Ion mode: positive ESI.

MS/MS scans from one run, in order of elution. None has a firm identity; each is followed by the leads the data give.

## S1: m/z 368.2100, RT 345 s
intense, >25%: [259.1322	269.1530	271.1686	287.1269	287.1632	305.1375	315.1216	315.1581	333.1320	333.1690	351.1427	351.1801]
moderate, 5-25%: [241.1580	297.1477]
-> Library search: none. No confident formula.

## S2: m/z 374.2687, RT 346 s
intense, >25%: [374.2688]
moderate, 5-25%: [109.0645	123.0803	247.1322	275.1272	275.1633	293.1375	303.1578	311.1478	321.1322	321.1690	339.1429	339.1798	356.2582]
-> Likely formula C23H35NO3 ([M+H]+, ion C23H36NO3+). Confidence 0.76.
Assigned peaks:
109.0645: C7H9O+
123.0803: C8H11O+
247.1322: C15H19O3+ loss of C8H17N
275.1633: C17H23O3+ loss of C6H13N
356.2582: C23H34NO2+ loss of H2O
374.2688: precursor

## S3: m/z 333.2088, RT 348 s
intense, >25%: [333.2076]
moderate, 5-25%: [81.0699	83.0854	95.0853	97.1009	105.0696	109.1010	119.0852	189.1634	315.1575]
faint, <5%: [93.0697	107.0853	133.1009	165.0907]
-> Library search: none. Formula candidates: C17H33O4S+, score 0.42; C20H30ClN2+, score 0.11. Low-mass fragments fit 119.0852 C9H11+, 109.1010 C8H13+, 107.0853 C8H11+, 105.0696 C8H9+, 97.1009 C7H13+, 95.0853 C7H11+, 93.0697 C7H9+, 83.0854 C6H11+, 81.0699 C6H9+.

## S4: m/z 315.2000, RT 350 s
intense, >25%: [81.0699	83.0855	95.0853	97.1010	109.1010	119.0853	123.1165	137.1321	227.1823	315.1998]
moderate, 5-25%: [105.0697	111.0439	159.0470	189.1633]
-> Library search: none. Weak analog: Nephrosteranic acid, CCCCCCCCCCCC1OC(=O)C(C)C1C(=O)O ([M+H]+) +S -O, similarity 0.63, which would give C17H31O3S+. No confident formula. Low-mass fragments fit 137.1321 C10H17+, 123.1165 C9H15+, 111.0439 C6H7O2+, 109.1010 C8H13+, 105.0697 C8H9+, 97.1010 C7H13+, 95.0853 C7H11+, 83.0855 C6H11+, 81.0699 C6H9+.

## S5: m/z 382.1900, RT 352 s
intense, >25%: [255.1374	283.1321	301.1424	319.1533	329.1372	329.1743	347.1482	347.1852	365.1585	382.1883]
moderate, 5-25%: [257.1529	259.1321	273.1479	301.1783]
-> Likely metal adduct ion. Confidence 0.83.

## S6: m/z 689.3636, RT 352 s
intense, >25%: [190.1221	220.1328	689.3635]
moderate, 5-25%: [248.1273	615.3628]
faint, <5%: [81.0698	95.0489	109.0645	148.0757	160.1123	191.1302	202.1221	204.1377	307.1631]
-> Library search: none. Formula candidates: C36H53N2O11+, score 0.23. Precursor loses C2H2O3 to 615.3628. Low-mass fragments fit 95.0489 C6H7O+.

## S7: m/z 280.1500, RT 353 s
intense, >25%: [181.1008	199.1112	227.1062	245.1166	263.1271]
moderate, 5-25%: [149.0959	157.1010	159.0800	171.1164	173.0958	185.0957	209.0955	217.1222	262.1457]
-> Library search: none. No confident formula.

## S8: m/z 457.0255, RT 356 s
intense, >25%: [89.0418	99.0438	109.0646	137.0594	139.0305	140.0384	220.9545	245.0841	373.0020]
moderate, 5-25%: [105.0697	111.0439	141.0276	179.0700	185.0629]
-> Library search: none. No confident formula. Low-mass fragments fit 111.0439 C6H7O2+, 109.0646 C7H9O+, 105.0697 C8H9+, 99.0438 C5H7O2+.

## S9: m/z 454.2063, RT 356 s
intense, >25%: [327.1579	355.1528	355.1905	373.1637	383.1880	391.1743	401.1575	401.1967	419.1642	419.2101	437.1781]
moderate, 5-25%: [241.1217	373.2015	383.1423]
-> Likely formula C22H28O9 ([M+NH4]+, ion C22H32NO9+). Confidence 0.95.
Assigned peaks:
241.1217: C16H17O2+
327.1579: C20H23O4+ loss of C2H9NO5
355.1528: C21H23O5+ loss of CH9NO4
373.1637: C21H25O6+ loss of CH7NO3
391.1743: C21H27O7+ loss of CH5NO2
401.1575: C22H25O7+ loss of 2 H2O + NH3
437.1781: C22H29O9+ loss of NH3

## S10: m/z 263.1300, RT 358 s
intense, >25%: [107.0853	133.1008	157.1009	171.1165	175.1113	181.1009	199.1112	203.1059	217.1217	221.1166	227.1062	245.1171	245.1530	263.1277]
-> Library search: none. No confident formula. Low-mass fragments fit 171.1165 C13H15+, 157.1009 C12H13+, 107.0853 C8H11+.

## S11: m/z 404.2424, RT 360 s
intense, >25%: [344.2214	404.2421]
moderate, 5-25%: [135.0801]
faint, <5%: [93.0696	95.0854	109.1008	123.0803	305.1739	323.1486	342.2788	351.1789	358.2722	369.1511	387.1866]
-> Likely formula C23H33NO5 ([M+H]+, ion C23H34NO5+). Confidence 0.87.
Assigned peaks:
95.0854: C7H11+
135.0801: C9H11O+
344.2214: C21H30NO3+ loss of C2H4O2
404.2421: precursor

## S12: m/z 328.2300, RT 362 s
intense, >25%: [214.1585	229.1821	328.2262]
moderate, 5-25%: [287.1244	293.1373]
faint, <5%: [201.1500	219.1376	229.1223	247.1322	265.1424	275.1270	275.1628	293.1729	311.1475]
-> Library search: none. Formula candidates: C18H34NO2S+, score 0.09.

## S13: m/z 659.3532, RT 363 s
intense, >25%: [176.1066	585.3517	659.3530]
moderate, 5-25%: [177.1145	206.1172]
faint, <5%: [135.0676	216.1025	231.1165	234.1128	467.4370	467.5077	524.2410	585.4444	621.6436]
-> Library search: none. Formula candidates: C35H51N2O10+, score 0.21. Precursor loses C2H2O3 to 585.3517.

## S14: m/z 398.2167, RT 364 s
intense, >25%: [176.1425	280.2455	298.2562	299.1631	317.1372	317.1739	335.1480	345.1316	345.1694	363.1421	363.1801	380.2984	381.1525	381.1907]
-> Ion formula C20H32NO7+; adduct and structure open. This scan alone may not settle the call. Confidence 0.97.
Assigned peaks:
176.1425: C12H18N+
299.1631: C19H23O3+ loss of CH9NO4
317.1372: C18H21O5+ loss of C2H11NO2
317.1739: C19H25O4+ loss of CH7NO3
335.1480: C18H23O6+ loss of C2H9NO
345.1694: C20H25O5+ loss of 2 H2O + NH3
363.1801: C20H27O6+ loss of H2O + NH3
381.1907: C20H29O7+ loss of NH3

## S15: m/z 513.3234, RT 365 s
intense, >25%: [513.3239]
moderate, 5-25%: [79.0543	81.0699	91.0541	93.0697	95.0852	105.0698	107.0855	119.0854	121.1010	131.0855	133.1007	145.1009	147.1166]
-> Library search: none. Formula candidates: C28H49O6S+, score 0.85. Top candidate: [M+H]+ of C28H48O6S. Assuming C28H49O6S+: assigned ions: 147.1166 C11H15+, 131.0855 C10H11+, 119.0854 C9H11+, 107.0855 C8H11+, 105.0698 C8H9+, 95.0852 C7H11+, 93.0697 C7H9+, 91.0541 C7H7+, 81.0699 C6H9+, 79.0543 C6H7+.
